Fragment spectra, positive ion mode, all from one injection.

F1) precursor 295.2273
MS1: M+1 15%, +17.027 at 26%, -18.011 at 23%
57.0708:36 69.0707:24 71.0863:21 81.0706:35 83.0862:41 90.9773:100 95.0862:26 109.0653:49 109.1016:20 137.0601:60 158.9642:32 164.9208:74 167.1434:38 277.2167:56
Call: The ion is C18H31O3+. Eluted at 7.4 min. CE 27.5.
Annotated peaks: 277.2167 = C18H29O2+ (H2O lost) | 167.1434 = C11H19O+ (C7H12O2 lost) | 137.0601 = C8H9O2+ (C10H22O lost) | 109.1016 = C8H13+ (C10H18O3 lost) | 109.0653 = C7H9O+ (C11H22O2 lost) | 95.0862 = C7H11+ | 83.0862 = C6H11+ | 81.0706 = C6H9+ | 71.0863 = C5H11+ | 69.0707 = C5H9+ | 57.0708 = C4H9+

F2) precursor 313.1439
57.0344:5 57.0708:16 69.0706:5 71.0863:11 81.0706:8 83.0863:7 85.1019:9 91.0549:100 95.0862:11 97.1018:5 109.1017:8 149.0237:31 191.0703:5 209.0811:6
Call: [M+H]+ of C19H20O4; probably Benzyl butyl phthalate, CCCCOC(=O)c1ccccc1C(=O)OCc1ccccc1 or a near isomer. Likely class: Benzene and substituted derivatives. The spectrum may be mixed. Eluted at 7.4 min. CE 27.5.
Annotated peaks: 209.0811 = C11H13O4+ (C8H8 lost) | 191.0703 = C11H11O3+ (C8H10O lost) | 149.0237 = C8H5O3+ (C11H16O lost) | 109.1017 = C8H13+ | 97.1018 = C7H13+ | 95.0862 = C7H11+ | 91.0549 = C7H7+ | 85.1019 = C6H13+ | 83.0863 = C6H11+ | 81.0706 = C6H9+ | 71.0863 = C5H11+ | 69.0706 = C5H9+ | 57.0708 = C4H9+ | 57.0344 = C3H5O+
Ranked candidates for C19H20O4 [M+H]+: 85% Benzyl butyl phthalate, CCCCOC(=O)c1ccccc1C(=O)OCc1ccccc1 | 15% not listed

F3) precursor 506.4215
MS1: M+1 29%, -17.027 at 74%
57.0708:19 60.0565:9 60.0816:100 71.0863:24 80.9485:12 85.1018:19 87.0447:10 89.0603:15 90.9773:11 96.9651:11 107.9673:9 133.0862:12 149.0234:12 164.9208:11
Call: The ion is C31H56NO4+. A better scan would help confirm this. Eluted at 7.4 min. CE 27.5.
Annotated peaks: 149.0234 = C8H5O3+ | 87.0447 = C4H7O2+ | 85.1018 = C6H13+ | 71.0863 = C5H11+ | 57.0708 = C4H9+

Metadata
Organism: Homo sapiens
MS platform: Thermo Q Exactive Orbitrap
Sample metadata: material: adipose tissue; clinical group: healthy; extract: hexane phase (neutral lipids); sample source: Gluteal WAT; chromatography: Reversed phase; Thermo Accucore C18 (150 x 2.1mm,2.6um); extraction phase: HEX
Title: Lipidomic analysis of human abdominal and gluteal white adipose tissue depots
